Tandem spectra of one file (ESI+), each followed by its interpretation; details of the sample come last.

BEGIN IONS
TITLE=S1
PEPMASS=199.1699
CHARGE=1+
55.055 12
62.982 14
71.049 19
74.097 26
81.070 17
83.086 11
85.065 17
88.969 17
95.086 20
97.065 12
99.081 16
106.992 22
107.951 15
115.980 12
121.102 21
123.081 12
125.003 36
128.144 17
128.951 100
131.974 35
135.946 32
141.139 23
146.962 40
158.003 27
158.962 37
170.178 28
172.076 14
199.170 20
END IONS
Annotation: Ion C12H23O2+, likely [M+H]+ of C12H22O2; structure open. Some main peaks are unassigned, so the spectrum may be mixed. Elutes at 3.1 min.

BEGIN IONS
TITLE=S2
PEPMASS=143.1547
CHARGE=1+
55.055 2
56.965 2
72.081 20 C4H10N+ (loss of C4H9N)
79.018 5
84.960 89
85.076 8 C4H9N2+ (loss of C4H10)
86.097 3
98.097 2
100.112 80 C6H14N+ (loss of C2H5N)
101.116 6
102.970 12
114.115 100
115.119 7
115.123 2
120.024 5
120.981 3
121.967 6
143.155 16 C8H19N2+ precursor
END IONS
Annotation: Ion C8H19N2+, likely [M+H]+ of C8H18N2; structure open. Elutes at 3.1 min.

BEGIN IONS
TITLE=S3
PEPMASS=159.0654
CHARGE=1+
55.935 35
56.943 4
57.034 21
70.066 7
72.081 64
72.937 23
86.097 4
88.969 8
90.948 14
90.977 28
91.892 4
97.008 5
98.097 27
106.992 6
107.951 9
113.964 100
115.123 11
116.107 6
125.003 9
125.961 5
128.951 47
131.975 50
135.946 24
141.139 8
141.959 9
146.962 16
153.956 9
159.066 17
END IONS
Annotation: Ion formula C7H11O4+; adduct and structure open. A better scan would help confirm this. Some main peaks are unassigned, so the spectrum may be mixed. Elutes at 2.9 min.

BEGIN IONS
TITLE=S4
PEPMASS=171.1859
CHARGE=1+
72.045 6
72.081 10 C4H10N+ (loss of C6H13N)
83.086 2
86.097 6 C5H12N+ (loss of C5H11N)
88.953 11
89.071 9
100.112 100 C6H14N+ (loss of C4H9N)
101.116 5
113.108 8 C6H13N2+ (loss of C4H10)
128.144 4
130.967 4
142.147 30
143.150 3
148.977 4
171.186 9 C10H23N2+ precursor
END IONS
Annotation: Ion C10H23N2+, likely [M+H]+ of C10H22N2; structure open. Elutes at 3.1 min.
Ranked candidates for C10H22N2 [M+H]+: N,N,N',N'-tetraethylethene-1,2-diamine, CCN(C=CN(CC)CC)CC, p=0.17 | not listed, p=0.83

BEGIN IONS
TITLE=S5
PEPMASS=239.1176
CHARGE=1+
58.066 5 C3H8N+
60.081 7
84.960 8
89.060 4
90.977 5
96.081 4 C6H10N+
100.112 12
113.059 5
118.065 5 C8H8N+
123.081 8 C8H11O+
135.044 6
137.060 5
146.060 44 C9H8NO+ (loss of C6H7N)
147.068 27 C9H9NO+•
158.060 5 C10H8NO+ (loss of C5H7N)
160.076 7 C10H10NO+ (loss of C5H5N)
167.155 5
181.050 5
187.883 5
196.098 9
198.092 11 C13H12NO+ (loss of C2H3N)
211.124 6 C14H15N2+ (loss of CO)
216.951 9
221.154 5
222.870 4
225.103 6 C14H13N2O+ (loss of CH2)
234.962 7
239.118 100 C15H15N2O+ precursor
END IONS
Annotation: Ion C15H15N2O+, likely [M+H]+ of C15H14N2O; structure open. A better scan would help confirm this. Elutes at 3.3 min.
Ranked candidates for C15H14N2O [M+H]+: Semaxanib, Cc1cc(C)c(C=C2C(O)=Nc3ccccc32)[nH]1, p=0.11 | not listed, p=0.89

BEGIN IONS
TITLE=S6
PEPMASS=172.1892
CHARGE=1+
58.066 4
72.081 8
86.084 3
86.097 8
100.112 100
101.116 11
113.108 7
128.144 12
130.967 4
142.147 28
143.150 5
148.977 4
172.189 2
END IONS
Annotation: Ion C10H23N2+, likely [M+H]+ of C10H22N2; structure open. The selected precursor is its M+1 isotope peak. Elutes at 3.2 min.

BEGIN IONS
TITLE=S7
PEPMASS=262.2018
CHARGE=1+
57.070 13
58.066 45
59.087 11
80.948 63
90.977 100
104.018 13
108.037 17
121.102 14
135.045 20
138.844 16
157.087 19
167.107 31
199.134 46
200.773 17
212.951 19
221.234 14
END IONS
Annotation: Ion formula probably C13H28NO4+. A better scan would help confirm this. Elutes at 3.1 min.

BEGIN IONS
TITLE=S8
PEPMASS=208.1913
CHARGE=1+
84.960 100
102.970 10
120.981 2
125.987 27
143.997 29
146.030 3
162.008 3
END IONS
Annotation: Ion formula probably C10H26NO3+. The call may need more than this one scan. Some main peaks are unassigned, so the spectrum may be mixed. Elutes at 2.9 min.

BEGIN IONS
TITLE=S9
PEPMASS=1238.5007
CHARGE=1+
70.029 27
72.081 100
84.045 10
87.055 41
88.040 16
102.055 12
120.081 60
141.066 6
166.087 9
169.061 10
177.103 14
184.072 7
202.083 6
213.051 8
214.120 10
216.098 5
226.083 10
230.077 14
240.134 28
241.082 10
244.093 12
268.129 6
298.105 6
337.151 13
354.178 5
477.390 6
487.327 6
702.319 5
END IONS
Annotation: Low-mass fragments fit 169.061 C7H9N2O3+, 141.066 C6H9N2O2+, 120.081 C8H10N+, 102.055 C4H8NO2+, 88.040 C3H6NO2+, 87.055 C3H7N2O+, 84.045 C4H6NO+, 72.081 C4H10N+, 70.029 C3H4NO+. Elutes at 3.2 min.

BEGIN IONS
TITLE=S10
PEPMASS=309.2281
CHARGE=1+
57.034 7 C3H5O+
59.050 100 C3H7O+
86.097 8
106.951 8
117.091 12 C6H13O2+
126.128 20
209.260 7
221.051 8
233.152 6
248.896 6
293.906 7
END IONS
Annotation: Ion C15H33O6+, likely [M+H]+ of C15H32O6; structure open. Elutes at 3.1 min.
Ranked candidates for C15H32O6 [M+H]+: PPG (5), CC(O)COC(C)COC(C)COC(C)COC(C)CO, p=0.30 | CC(O)COCC(C)OC(C)COCC(C)OC(C)CO, p=0.04 | not listed, p=0.66

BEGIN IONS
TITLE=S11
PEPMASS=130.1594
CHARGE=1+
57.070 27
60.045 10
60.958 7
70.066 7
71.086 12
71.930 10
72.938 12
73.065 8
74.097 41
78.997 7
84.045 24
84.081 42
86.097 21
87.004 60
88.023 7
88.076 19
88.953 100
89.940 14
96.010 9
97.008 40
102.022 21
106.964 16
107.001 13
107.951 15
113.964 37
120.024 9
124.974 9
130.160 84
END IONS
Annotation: Ion formula probably C8H20N+. A better scan would help confirm this. Some main peaks are unassigned, so the spectrum may be mixed. Elutes at 2.8 min.

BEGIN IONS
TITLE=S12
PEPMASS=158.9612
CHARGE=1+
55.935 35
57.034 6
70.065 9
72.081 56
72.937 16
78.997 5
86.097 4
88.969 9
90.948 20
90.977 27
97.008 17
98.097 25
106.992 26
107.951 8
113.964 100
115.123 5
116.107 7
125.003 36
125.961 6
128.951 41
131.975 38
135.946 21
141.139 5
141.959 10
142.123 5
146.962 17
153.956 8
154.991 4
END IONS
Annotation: Reads as inorganic or metal-containing ion. Elutes at 3.0 min.

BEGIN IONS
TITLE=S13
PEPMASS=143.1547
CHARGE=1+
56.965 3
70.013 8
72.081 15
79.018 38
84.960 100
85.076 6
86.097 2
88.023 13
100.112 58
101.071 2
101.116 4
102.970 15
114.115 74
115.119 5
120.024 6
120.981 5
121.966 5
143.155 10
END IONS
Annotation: Ion C8H19N2+, likely [M+H]+ of C8H18N2; structure open. Some main peaks are unassigned, so the spectrum may be mixed. Elutes at 2.8 min.

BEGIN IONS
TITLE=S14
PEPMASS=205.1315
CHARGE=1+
58.066 6 C3H8N+
72.081 11 C4H10N+
80.948 11
86.097 27 C5H12N+
90.977 23
96.890 6
98.096 5 C6H12N+
100.934 6
116.053 6
126.128 29 C8H16N+ (loss of C2H2NNaO)
149.097 6 C10H13O+ (loss of H5N2Na)
163.154 5
169.087 5
178.121 90 C9H17NNaO+ (loss of HCN)
179.124 9
192.183 6
205.132 100 C10H18N2NaO+ precursor
END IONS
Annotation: Ion formula probably C10H18N2NaO+. Elutes at 3.2 min.

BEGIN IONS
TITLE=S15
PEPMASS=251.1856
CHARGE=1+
51.968 2
57.034 7 C3H5O+
59.050 100 C3H7O+
60.053 6
71.988 3
73.065 3
80.103 3
80.948 3
86.097 3
98.946 3
117.091 13 C6H13O2+
175.134 4
191.105 24
207.159 3
215.986 3
222.056 3
227.873 3
END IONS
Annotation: [M+H]+ of C12H26O5; best candidate, uncertain: Tetrapropylene glycol, CC(O)COC(C)COC(C)COC(C)CO. Elutes at 2.8 min.
Ranked candidates for C12H26O5 [M+H]+: Tetrapropylene glycol, CC(O)COC(C)COC(C)COC(C)CO, p=0.51 | CC(O)COC(C)COCC(C)OCC(C)O, p=0.05 | 1-[2-[2-(2-hydroxypropoxy)propoxy]propoxy]propan-2-ol, CC(O)COCC(C)OCC(C)OCC(C)O, p=0.05 | CC(O)COCC(C)OC(C)COCC(C)O, p=0.05 | not listed, p=0.34

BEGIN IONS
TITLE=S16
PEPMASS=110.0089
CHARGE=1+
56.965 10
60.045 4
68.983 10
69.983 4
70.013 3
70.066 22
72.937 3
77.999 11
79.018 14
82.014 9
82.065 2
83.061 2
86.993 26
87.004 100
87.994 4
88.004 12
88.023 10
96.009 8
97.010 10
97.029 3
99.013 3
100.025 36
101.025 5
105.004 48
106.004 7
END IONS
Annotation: Likely magnesium adduct ion: MgC3H4NO2+. Elutes at 3.2 min.

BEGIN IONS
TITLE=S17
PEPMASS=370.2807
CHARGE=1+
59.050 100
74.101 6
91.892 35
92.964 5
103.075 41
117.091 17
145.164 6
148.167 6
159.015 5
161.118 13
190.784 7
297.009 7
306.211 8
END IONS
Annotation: Low-mass fragments fit 161.118 C8H17O3+, 117.091 C6H13O2+, 103.075 C5H11O2+, 59.050 C3H7O+. Elutes at 3.2 min.

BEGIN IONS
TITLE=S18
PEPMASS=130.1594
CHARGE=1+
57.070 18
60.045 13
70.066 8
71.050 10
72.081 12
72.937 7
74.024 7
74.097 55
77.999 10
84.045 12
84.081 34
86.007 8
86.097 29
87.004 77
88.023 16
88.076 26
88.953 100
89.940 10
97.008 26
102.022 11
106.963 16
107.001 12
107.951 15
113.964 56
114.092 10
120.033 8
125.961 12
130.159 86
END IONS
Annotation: Ion formula C8H20N+; adduct and structure open. A better scan would help confirm this. Some main peaks are unassigned, so the spectrum may be mixed. Elutes at 3.2 min.

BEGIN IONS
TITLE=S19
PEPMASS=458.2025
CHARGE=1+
52.008 3
56.016 3
64.973 3
118.986 3
139.071 3
151.076 100 C9H11O2+
152.079 14
160.108 4
173.160 3
219.956 4
229.123 7 C15H17O2+
247.133 29 C15H19O3+
248.137 7
345.291 4
390.274 4
END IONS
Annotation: Ion C21H32NO10+, likely [M+NH4]+ of C21H28O10; structure open. A better scan would help confirm this. Elutes at 2.9 min.
Ranked candidates for C21H28O10 [M+NH4]+: gamma-CEHC glucuronide, Cc1c(OC2OC(C(=O)O)C(O)C(O)C2O)cc2c(c1C)OC(C)(CCC(=O)O)CC2, p=0.40 | not listed, p=0.60

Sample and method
Sample origin: Homo sapiens
Acquired on: Q Exactive
Material: serum
Data set: U19 T1000 Serum Untargeted Metabolomics
MassIVE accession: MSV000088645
